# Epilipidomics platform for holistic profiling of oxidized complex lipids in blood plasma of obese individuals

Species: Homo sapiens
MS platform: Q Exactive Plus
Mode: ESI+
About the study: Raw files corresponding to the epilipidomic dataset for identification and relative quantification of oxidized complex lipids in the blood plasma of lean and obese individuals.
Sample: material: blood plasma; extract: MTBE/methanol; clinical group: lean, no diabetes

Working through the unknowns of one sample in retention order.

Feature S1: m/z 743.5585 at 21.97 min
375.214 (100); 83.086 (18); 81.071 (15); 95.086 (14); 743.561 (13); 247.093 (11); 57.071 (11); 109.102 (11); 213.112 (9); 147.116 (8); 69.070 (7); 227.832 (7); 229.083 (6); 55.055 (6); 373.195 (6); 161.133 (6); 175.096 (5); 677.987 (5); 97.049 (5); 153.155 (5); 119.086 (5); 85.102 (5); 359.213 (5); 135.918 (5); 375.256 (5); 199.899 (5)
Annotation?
Small ions: 161.133 C12H17+, 109.102 C8H13+, 95.086 C7H11+, 83.086 C6H11+, 81.071 C6H9+, 69.070 C5H9+, 55.055 C4H7+.

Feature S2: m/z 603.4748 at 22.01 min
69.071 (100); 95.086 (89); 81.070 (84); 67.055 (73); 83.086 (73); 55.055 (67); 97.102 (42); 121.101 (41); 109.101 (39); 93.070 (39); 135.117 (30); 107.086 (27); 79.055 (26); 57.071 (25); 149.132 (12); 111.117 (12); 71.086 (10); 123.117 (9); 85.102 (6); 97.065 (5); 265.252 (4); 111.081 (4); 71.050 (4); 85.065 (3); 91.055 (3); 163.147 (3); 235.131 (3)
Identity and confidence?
Small ions: 123.117 C9H15+, 121.101 C9H13+, 111.117 C8H15+, 109.101 C8H13+, 107.086 C8H11+, 97.102 C7H13+, 97.065 C6H9O+, 95.086 C7H11+, 93.070 C7H9+, 85.102 C6H13+, 83.086 C6H11+, 81.070 C6H9+, 79.055 C6H7+, 71.086 C5H11+, 69.071 C5H9+, 67.055 C5H7+. Tentative formulas, best first: C34H68O6P+, score 0.42.

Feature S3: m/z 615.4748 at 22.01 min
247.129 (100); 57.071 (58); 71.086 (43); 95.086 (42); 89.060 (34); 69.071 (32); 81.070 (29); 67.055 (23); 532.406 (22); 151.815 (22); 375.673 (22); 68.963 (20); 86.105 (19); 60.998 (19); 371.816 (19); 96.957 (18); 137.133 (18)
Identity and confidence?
Small ions: 137.133 C10H17+, 95.086 C7H11+, 89.060 C4H9O2+, 81.070 C6H9+, 71.086 C5H11+, 69.071 C5H9+, 67.055 C5H7+. Commonly read as 89.060 (polyethylene glycol unit), though other structures fit.

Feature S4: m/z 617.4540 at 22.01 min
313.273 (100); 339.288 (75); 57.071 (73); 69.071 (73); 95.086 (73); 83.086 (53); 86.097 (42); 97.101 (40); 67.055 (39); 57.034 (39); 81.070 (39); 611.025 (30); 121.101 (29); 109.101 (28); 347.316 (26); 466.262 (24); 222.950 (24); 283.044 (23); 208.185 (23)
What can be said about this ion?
Small ions: 121.101 C9H13+, 97.101 C7H13+, 95.086 C7H11+, 86.097 C5H12N+, 83.086 C6H11+, 81.070 C6H9+, 69.071 C5H9+, 67.055 C5H7+. Commonly read as 86.097 (leucine or isoleucine immonium), though other structures fit.

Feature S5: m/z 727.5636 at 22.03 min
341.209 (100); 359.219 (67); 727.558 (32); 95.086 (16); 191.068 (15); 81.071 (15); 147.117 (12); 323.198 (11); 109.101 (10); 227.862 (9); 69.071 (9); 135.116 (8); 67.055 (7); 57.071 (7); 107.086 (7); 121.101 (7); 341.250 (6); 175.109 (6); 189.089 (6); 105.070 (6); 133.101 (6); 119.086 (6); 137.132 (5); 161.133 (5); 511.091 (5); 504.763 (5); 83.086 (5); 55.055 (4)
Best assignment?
Ion formula probably C47H76NaO4+.

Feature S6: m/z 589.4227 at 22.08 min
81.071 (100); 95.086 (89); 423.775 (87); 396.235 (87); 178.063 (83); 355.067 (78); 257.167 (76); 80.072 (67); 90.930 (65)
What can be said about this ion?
Ion formula probably C32H62O7P+. This scan alone may not settle the call.

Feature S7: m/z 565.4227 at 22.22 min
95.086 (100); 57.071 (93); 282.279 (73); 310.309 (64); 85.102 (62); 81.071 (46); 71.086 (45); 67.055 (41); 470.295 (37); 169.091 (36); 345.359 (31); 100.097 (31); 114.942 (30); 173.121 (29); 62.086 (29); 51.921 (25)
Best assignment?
Small ions: 95.086 C7H11+, 85.102 C6H13+, 81.071 C6H9+.

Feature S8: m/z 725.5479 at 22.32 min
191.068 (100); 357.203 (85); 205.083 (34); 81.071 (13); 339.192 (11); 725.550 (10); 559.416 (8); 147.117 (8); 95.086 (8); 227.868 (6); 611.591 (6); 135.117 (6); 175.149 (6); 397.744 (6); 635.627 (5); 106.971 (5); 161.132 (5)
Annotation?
Small ions: 135.117 C10H15+, 95.086 C7H11+, 81.071 C6H9+.

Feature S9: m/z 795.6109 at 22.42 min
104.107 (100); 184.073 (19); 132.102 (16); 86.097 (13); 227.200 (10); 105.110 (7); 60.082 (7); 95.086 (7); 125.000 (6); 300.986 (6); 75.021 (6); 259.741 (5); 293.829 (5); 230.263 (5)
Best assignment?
Small ions: 104.107 C5H14NO+, 95.086 C7H11+, 86.097 C5H12N+. Commonly read as 104.107 (choline), though other structures fit.

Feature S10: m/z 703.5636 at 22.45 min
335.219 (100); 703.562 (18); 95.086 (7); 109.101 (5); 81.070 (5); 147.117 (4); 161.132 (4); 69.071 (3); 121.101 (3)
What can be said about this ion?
Ion formula probably C45H76NaO4+.

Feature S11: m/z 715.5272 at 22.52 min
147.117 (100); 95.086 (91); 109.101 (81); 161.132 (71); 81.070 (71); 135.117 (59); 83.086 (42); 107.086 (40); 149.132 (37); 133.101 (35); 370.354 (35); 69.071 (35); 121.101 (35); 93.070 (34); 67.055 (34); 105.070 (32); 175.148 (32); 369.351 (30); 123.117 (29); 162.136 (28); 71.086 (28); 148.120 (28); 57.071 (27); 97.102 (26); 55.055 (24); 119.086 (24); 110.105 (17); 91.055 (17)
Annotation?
Small ions: 123.117 C9H15+, 121.101 C9H13+, 119.086 C9H11+, 109.101 C8H13+, 107.086 C8H11+, 105.070 C8H9+, 97.102 C7H13+, 95.086 C7H11+, 93.070 C7H9+, 91.055 C7H7+, 83.086 C6H11+, 81.070 C6H9+, 71.086 C5H11+, 69.071 C5H9+, 67.055 C5H7+. Commonly read as 91.055 (benzyl or tropylium), though other structures fit.

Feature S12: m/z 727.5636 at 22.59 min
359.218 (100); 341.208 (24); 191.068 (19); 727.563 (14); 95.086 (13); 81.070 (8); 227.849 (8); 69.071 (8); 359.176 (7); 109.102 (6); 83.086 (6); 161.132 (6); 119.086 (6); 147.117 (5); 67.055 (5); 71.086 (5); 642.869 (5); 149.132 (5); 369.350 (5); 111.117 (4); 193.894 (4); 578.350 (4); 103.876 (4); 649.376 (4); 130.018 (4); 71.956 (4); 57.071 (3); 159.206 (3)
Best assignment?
Ion formula probably C47H76NaO4+.

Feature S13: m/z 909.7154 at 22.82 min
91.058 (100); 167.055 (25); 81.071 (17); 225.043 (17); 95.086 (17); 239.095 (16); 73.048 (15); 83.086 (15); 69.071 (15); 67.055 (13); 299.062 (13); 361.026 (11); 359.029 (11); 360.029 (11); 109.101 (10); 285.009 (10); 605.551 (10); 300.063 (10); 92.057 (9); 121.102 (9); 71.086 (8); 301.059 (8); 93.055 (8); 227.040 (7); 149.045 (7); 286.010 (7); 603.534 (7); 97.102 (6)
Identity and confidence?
Small ions: 149.045 C5H9O5+, 121.102 C9H13+, 109.101 C8H13+, 97.102 C7H13+, 95.086 C7H11+, 93.055 C3H9O3+, 83.086 C6H11+, 81.071 C6H9+, 69.071 C5H9+.

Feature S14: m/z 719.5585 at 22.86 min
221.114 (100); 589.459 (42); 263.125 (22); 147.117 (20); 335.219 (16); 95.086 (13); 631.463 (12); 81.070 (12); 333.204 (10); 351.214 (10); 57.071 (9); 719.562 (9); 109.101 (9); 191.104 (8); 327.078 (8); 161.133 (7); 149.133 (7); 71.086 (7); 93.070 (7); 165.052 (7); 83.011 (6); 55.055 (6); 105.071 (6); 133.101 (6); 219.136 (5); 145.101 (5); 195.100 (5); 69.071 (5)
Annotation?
Small ions: 161.133 C12H17+, 145.101 C11H13+, 109.101 C8H13+, 105.071 C8H9+, 95.086 C7H11+, 93.070 C7H9+, 81.070 C6H9+, 71.086 C5H11+.

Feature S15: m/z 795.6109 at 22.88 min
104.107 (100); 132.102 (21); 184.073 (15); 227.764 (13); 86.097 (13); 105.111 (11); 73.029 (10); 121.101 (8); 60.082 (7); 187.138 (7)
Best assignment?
Small ions: 132.102 C6H14NO2+, 104.107 C5H14NO+, 86.097 C5H12N+. Commonly read as 104.107 (choline), though other structures fit.

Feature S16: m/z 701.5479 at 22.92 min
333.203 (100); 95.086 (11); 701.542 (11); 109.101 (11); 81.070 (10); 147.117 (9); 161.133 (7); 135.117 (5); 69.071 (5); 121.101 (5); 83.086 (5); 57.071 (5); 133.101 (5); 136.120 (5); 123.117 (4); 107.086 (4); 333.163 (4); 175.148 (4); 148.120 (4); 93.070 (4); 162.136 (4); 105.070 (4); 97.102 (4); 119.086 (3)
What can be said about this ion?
Ion formula probably C45H74NaO4+.

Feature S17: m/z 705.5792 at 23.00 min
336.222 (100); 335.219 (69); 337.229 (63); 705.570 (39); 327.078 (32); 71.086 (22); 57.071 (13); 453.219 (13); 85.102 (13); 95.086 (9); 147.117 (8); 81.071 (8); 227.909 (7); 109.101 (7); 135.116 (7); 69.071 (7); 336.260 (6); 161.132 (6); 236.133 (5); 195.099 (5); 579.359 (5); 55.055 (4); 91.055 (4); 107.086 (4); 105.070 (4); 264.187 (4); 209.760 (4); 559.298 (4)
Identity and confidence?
Small ions: 147.117 C11H15+, 109.101 C8H13+, 95.086 C7H11+, 85.102 C6H13+, 81.071 C6H9+, 71.086 C5H11+.

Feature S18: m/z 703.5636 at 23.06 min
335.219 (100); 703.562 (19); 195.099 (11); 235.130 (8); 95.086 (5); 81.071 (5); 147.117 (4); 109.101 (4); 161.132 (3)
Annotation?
Ion formula probably C45H76NaO4+.

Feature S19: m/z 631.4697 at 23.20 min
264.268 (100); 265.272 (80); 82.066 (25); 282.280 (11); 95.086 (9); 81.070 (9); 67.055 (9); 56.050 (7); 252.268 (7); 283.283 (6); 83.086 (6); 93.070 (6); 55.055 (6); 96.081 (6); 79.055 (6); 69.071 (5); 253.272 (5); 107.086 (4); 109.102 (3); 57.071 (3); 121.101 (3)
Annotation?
Small ions: 96.081 C6H10N+, 95.086 C7H11+, 93.070 C7H9+, 82.066 C5H8N+, 81.070 C6H9+, 79.055 C6H7+, 67.055 C5H7+.
